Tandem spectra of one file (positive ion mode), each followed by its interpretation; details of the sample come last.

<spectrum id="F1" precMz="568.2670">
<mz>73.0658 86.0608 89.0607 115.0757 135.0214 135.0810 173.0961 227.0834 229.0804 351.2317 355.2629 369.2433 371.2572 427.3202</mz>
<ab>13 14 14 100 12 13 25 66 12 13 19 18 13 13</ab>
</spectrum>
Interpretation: Small ions: 89.0607 C4H9O2+, 86.0608 C4H8NO+, 73.0658 C4H9O+. Elutes at 843 s.

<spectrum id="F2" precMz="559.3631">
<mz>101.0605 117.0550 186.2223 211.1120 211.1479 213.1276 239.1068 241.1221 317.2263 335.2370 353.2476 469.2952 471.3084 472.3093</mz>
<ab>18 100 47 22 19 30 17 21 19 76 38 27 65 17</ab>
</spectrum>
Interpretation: Small ions: 117.0550 C5H9O3+, 101.0605 C5H9O2+. Elutes at 822 s.

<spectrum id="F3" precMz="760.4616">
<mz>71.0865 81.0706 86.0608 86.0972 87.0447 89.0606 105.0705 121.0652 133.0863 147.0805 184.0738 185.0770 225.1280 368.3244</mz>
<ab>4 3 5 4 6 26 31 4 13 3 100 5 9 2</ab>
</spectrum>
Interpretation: Small ions: 105.0705 C8H9+, 89.0606 C4H9O2+, 87.0447 C4H7O2+, 86.0608 C4H8NO+. Possible markers: 89.0606 (polyethylene glycol unit). Elutes at 832 s.

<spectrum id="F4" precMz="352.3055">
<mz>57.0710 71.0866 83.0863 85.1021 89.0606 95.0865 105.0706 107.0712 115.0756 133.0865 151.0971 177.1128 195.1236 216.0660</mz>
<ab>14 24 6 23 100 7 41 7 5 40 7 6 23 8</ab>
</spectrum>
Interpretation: [M+NH4]+ of C18H38O5; a weak lead is 2-[2-[2-(2-decoxyethoxy)ethoxy]ethoxy]ethanol, CCCCCCCCCCOCCOCCOCCOCCO or something close to it. Elutes at 844 s.
Peak assignments: 195.1236 C8H19O5+ | 151.0971 C6H15O4+ | 115.0756 C6H11O2+ | 107.0712 C4H11O3+ | 105.0706 C8H9+ | 95.0865 C7H11+ | 85.1021 C6H13+ | 83.0863 C6H11+ | 71.0866 C5H11+ | 57.0710 C4H9+
Ranked candidates for C18H38O5 [M+NH4]+: 55% 2-[2-[2-(2-decoxyethoxy)ethoxy]ethoxy]ethanol, CCCCCCCCCCOCCOCCOCCOCCO | 8% 2-[2-[2-[2-(8-methylnonoxy)ethoxy]ethoxy]ethoxy]ethanol, CC(C)CCCCCCCOCCOCCOCCOCCO | 37% none of these

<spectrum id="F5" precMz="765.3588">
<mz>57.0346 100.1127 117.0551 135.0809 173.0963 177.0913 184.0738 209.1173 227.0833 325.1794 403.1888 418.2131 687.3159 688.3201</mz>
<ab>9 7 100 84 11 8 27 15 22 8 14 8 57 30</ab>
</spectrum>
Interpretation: Precursor loses C6H6 to 687.3159. Small ions: 117.0551 C5H9O3+, 100.1127 C6H14N+, 57.0346 C3H5O+. Elutes at 837 s.

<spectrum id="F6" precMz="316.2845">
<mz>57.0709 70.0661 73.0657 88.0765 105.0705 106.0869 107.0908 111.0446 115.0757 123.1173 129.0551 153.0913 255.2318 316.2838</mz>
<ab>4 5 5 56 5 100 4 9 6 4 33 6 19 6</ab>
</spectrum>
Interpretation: [M+H]+ of C18H37NO3; a weak lead is N,N-bis(2-hydroxyethyl)tetradecanamide, CCCCCCCCCCCCCC(=O)N(CCO)CCO or something close to it. Class: Fatty Acyls. Elutes at 828 s.
Peak assignments: 316.2838 C18H38NO3+ (precursor) | 255.2318 C16H31O2+ loss of C2H7NO | 153.0913 C9H13O2+ | 129.0551 C6H9O3+ | 123.1173 C9H15+ | 115.0757 C6H11O2+ | 111.0446 C6H7O2+ | 106.0869 C4H12NO2+ | 105.0705 C8H9+ | 88.0765 C4H10NO+ | 73.0657 C4H9O+ | 70.0661 C4H8N+ | 57.0709 C4H9+
Ranked candidates for C18H37NO3 [M+H]+: 70% N,N-bis(2-hydroxyethyl)tetradecanamide, CCCCCCCCCCCCCC(=O)N(CCO)CCO | 30% none of these

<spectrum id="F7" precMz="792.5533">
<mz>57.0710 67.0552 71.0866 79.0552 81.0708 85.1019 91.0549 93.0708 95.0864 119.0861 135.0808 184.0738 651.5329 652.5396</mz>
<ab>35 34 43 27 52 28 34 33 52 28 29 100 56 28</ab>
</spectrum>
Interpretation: Tentative composition C45H79NO8P+. Elutes at 834 s.
Peak assignments: 184.0738 C5H15NO4P+ | 135.0808 C9H11O+ | 119.0861 C9H11+ | 95.0864 C7H11+ | 93.0708 C7H9+ | 91.0549 C7H7+ | 85.1019 C6H13+ | 81.0708 C6H9+ | 79.0552 C6H7+ | 71.0866 C5H11+ | 67.0552 C5H7+ | 57.0710 C4H9+

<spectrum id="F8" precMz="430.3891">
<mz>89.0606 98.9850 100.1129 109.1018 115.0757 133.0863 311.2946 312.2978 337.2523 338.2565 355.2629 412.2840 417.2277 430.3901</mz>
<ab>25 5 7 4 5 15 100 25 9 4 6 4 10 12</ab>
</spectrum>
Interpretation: Small ions: 100.1129 C6H14N+, 89.0606 C4H9O2+. Possible markers: 89.0606 (polyethylene glycol unit). Elutes at 823 s.

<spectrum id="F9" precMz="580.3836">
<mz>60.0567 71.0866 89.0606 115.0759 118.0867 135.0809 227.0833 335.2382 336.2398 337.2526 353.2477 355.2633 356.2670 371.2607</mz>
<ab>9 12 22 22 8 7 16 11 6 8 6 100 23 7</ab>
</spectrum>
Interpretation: C32H54NO8+; most likely C32H50O8 as [M+NH4]+. No structure assigned. Elutes at 836 s.
Peak assignments: 371.2607 C24H35O3+ | 355.2633 C24H35O2+ | 336.2398 C16H34NO6+ | 135.0809 C9H11O+ | 115.0759 C6H11O2+ | 71.0866 C5H11+

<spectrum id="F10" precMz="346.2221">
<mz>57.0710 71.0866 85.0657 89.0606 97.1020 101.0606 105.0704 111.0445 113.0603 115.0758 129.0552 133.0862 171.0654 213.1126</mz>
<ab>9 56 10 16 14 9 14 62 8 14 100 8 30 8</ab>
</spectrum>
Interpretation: C17H32NO6+; most likely C17H28O6 as [M+NH4]+. No structure assigned. Elutes at 837 s.
Peak assignments: 213.1126 C11H17O4+ | 171.0654 C8H11O4+ | 133.0862 C6H13O3+ | 129.0552 C6H9O3+ | 115.0758 C6H11O2+ | 113.0603 C6H9O2+ | 111.0445 C6H7O2+ | 105.0704 C8H9+ | 101.0606 C5H9O2+ | 97.1020 C7H13+ | 89.0606 C4H9O2+ | 85.0657 C5H9O+ | 71.0866 C5H11+ | 57.0710 C4H9+

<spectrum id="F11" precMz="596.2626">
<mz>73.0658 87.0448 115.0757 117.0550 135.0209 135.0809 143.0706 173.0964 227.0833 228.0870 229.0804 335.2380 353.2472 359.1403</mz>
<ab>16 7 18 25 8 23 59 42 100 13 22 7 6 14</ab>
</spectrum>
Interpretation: Tentative composition C30H43ClNO9+. Elutes at 823 s.
Peak assignments: 359.1403 C21H24ClO3+ | 227.0833 C12H16ClO2+ | 173.0964 C12H13O+ | 135.0809 C9H11O+ | 135.0209 C5H8ClO2+ | 117.0550 C5H9O3+ | 115.0757 C6H11O2+ | 87.0448 C4H7O2+ | 73.0658 C4H9O+

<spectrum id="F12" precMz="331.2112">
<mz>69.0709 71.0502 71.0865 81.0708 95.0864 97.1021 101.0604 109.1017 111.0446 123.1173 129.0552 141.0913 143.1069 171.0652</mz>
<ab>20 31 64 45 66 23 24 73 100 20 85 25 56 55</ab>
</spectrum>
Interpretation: C17H31O6+; most likely C17H30O6 as [M+H]+. No structure assigned. Elutes at 842 s.
Peak assignments: 171.0652 C8H11O4+ | 143.1069 C8H15O2+ | 141.0913 C8H13O2+ | 129.0552 C6H9O3+ | 123.1173 C9H15+ | 111.0446 C6H7O2+ | 109.1017 C8H13+ | 101.0604 C5H9O2+ | 97.1021 C7H13+ | 95.0864 C7H11+ | 81.0708 C6H9+ | 71.0865 C5H11+ | 71.0502 C4H7O+ | 69.0709 C5H9+

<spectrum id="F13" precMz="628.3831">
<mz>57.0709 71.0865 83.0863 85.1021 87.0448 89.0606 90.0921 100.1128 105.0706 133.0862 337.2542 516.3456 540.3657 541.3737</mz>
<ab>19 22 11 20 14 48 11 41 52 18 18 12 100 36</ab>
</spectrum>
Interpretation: Small ions: 105.0706 C8H9+, 100.1128 C6H14N+, 90.0921 C4H12NO+, 89.0606 C4H9O2+, 87.0448 C4H7O2+, 85.1021 C6H13+, 83.0863 C6H11+, 71.0865 C5H11+, 57.0709 C4H9+. Possible markers: 89.0606 (polyethylene glycol unit). Candidate ion formulas, none certain: C36H54NO8+ 0.16. Elutes at 847 s.

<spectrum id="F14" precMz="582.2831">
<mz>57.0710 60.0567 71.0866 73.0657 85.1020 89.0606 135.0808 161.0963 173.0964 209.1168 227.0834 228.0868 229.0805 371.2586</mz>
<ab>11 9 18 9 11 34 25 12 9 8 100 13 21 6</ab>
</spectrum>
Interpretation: Small ions: 89.0606 C4H9O2+, 85.1020 C6H13+, 73.0657 C4H9O+, 71.0866 C5H11+, 57.0710 C4H9+. Possible markers: 89.0606 (polyethylene glycol unit). Candidate ion formulas, none certain: C29H45NO9P+ 0.13. Elutes at 823 s.

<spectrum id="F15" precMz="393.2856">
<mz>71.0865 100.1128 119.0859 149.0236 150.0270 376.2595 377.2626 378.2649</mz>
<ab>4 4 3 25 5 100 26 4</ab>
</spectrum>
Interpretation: Tentative composition C21H37N4O3+. Elutes at 835 s.
Peak assignments: 376.2595 C21H34N3O3+ loss of NH3 | 149.0236 C8H5O3+ | 71.0865 C5H11+
Ranked candidates for C21H33N3O3 [M+NH4]+: 25% CC(C)(C)C(=O)Nc1cc(NC(=O)C(C)(C)C)cc(NC(=O)C(C)(C)C)c1 | 75% none of these

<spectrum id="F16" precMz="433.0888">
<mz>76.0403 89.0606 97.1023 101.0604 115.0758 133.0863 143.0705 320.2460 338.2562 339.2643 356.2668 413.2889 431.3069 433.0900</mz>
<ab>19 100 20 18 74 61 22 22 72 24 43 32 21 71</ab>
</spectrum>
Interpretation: Tentative composition C22H18NaO8+. Elutes at 836 s.

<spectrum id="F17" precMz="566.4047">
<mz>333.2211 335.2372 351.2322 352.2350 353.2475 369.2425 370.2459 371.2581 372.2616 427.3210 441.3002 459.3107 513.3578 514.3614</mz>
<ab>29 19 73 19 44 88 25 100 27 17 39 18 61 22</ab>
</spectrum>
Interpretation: Unknown. Elutes at 835 s.

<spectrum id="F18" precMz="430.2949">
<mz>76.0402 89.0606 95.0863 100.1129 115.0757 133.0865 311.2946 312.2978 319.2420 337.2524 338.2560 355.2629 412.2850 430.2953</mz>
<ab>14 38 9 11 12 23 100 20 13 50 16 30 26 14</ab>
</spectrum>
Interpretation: Composition C26H40NO4+; not identified further. Elutes at 827 s.
Peak assignments: 430.2953 C26H40NO4+ (precursor) | 412.2850 C26H38NO3+ loss of H2O | 355.2629 C24H35O2+ loss of C2H5NO2 | 337.2524 C24H33O+ loss of C2H7NO3 | 319.2420 C24H31+ | 115.0757 C6H11O2+ | 100.1129 C6H14N+ | 95.0863 C7H11+ | 76.0402 C2H6NO2+

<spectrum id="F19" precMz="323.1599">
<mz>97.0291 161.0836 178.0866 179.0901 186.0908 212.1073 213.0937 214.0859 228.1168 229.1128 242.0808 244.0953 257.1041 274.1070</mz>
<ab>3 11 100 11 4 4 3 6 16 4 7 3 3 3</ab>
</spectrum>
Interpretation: C16H23N2O5+; most likely C16H19NO5 as [M+NH4]+. No structure assigned. Elutes at 842 s.
Peak assignments: 242.0808 C14H12NO3+ loss of C2H11NO2 | 228.1168 C15H16O2+• | 214.0859 C13H12NO2+ | 212.1073 C14H14NO+ | 178.0866 C10H12NO2+ | 161.0836 C10H11NO+•

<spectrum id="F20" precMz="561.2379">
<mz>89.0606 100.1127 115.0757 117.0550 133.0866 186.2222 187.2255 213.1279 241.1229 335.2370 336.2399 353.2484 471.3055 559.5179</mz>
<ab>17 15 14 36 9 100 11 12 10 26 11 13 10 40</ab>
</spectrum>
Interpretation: Small ions: 117.0550 C5H9O3+, 100.1127 C6H14N+, 89.0606 C4H9O2+. Possible markers: 89.0606 (polyethylene glycol unit). Elutes at 825 s.

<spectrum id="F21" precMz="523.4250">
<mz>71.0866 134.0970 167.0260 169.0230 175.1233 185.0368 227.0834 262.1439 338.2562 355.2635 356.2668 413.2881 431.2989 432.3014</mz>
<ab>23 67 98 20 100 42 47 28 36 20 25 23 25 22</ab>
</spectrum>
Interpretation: Tentative composition C34H55N2O2+. Elutes at 835 s.

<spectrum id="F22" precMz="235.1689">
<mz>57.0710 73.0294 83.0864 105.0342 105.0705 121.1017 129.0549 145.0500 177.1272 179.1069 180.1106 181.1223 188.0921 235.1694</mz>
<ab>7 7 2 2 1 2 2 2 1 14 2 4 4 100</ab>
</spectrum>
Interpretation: Likely 3,5-Ditert-butyl-4-hydroxybenzaldehyde, CC(C)(C)c1cc(C=O)cc(C(C)(C)C)c1O (C15H22O2, [M+H]+). Elutes at 830 s.
Peak assignments: 235.1694 C15H23O2+ (precursor) | 181.1223 C11H17O2+ loss of C4H6 | 179.1069 C11H15O2+ loss of C4H8 | 177.1272 C12H17O+ loss of C3H6O | 121.1017 C9H13+ | 105.0705 C8H9+ | 105.0342 C7H5O+ benzoyl | 83.0864 C6H11+ | 73.0294 C3H5O2+ | 57.0710 C4H9+
Ranked candidates for C15H22O2 [M+H]+: 77% 3,5-Ditert-butyl-4-hydroxybenzaldehyde, CC(C)(C)c1cc(C=O)cc(C(C)(C)C)c1O | 8% 3,5-Di-tert-butylsalicylaldehyde, CC(C)(C)c1cc(C=O)c(O)c(C(C)(C)C)c1 | 15% none of these

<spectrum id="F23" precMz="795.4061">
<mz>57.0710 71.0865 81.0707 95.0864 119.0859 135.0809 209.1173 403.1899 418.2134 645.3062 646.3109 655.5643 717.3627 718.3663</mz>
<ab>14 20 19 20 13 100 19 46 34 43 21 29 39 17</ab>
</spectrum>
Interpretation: Precursor loses C6H6 to 717.3627. Small ions: 119.0859 C9H11+, 95.0864 C7H11+, 81.0707 C6H9+, 71.0865 C5H11+, 57.0710 C4H9+. Elutes at 827 s.

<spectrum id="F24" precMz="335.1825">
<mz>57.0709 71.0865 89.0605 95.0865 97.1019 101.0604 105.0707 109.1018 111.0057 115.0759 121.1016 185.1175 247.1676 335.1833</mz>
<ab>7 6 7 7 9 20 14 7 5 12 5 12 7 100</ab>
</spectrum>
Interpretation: C17H28NaO5+; most likely C17H28O5 as [M+Na]+. No structure assigned. Elutes at 833 s.
Peak assignments: 335.1833 C17H28NaO5+ (precursor) | 247.1676 C14H24NaO2+ loss of C3H4O3 | 185.1175 C10H17O3+ | 121.1016 C9H13+ | 115.0759 C6H11O2+ | 111.0057 C3H4NaO3+ | 109.1018 C8H13+ | 105.0707 C8H9+ | 101.0604 C5H9O2+ | 97.1019 C7H13+ | 95.0865 C7H11+ | 71.0865 C5H11+ | 57.0709 C4H9+

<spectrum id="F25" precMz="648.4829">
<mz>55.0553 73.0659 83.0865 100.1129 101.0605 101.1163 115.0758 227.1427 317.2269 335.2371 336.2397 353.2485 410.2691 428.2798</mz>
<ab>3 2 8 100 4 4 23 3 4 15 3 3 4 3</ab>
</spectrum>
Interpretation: Candidate ion formulas, none certain: C38H66NO7+ 0.58. Under C38H66NO7+: assigned ions: 335.2371 C24H31O+, 115.0758 C6H11O2+, 100.1129 C6H14N+, 83.0865 C6H11+. Elutes at 836 s.

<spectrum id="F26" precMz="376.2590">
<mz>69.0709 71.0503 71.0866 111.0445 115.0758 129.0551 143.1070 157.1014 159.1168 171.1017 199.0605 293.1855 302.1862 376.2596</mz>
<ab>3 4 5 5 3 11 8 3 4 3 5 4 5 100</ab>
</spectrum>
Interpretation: C21H34N3O3+; most likely C21H33N3O3 as [M+H]+. No structure assigned. Elutes at 835 s.
Peak assignments: 376.2596 C21H34N3O3+ (precursor) | 302.1862 C17H24N3O2+ loss of C4H10O | 293.1855 C16H25N2O3+ loss of C5H9N | 171.1017 C9H15O3+ | 159.1168 C12H15+ | 157.1014 C12H13+ | 143.1070 C8H15O2+ | 129.0551 C6H9O3+ | 115.0758 C6H11O2+ | 111.0445 C6H7O2+ | 71.0866 C5H11+ | 71.0503 C4H7O+ | 69.0709 C5H9+
Ranked candidates for C21H33N3O3 [M+H]+: 44% CC(C)(C)C(=O)Nc1cc(NC(=O)C(C)(C)C)cc(NC(=O)C(C)(C)C)c1 | 56% none of these

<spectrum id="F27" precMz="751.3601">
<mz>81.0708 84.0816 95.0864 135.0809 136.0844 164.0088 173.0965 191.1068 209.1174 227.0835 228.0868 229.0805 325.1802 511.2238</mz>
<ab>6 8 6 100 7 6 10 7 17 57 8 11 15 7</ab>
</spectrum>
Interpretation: Small ions: 95.0864 C7H11+, 84.0816 C5H10N+, 81.0708 C6H9+. Elutes at 834 s.

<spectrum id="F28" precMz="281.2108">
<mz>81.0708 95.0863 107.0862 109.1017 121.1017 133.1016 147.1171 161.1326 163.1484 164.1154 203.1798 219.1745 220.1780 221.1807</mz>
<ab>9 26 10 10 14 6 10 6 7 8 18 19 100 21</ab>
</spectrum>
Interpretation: C17H29O3+; most likely C17H28O3 as [M+H]+. No structure assigned. Some main peaks are unassigned, so the spectrum may be mixed. Elutes at 841 s.

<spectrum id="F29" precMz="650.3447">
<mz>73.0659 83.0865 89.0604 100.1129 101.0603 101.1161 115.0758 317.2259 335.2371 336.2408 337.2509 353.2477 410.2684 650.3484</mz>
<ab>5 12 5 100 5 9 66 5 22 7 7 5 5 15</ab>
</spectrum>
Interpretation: C36H53KNO7+; most likely C36H53NO7 as [M+K]+. No structure assigned. This ion alone may not settle the call. Elutes at 835 s.
Peak assignments: 650.3484 C36H53KNO7+ (precursor) | 337.2509 C19H38KO2+ | 115.0758 C6H11O2+ | 101.0603 C5H9O2+ | 100.1129 C6H14N+ | 83.0865 C6H11+ | 73.0659 C4H9O+

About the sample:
Sample origin: Fusarium fujikuroi
Mass spectrometer: Q Exactive
Study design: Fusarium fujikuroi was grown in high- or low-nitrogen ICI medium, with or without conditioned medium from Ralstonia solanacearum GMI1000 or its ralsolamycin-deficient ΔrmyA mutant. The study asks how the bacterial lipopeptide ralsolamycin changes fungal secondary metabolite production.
Sample: treatment: conditioned medium of R. solanacearum ΔrmyA mutant (no ralsolamycin); medium: high-nitrogen ICI medium (60 mM NH4NO3); material: culture extract
Project: Fusarium
Keywords: Co-Culture 10% ICI 100% ICI
Repository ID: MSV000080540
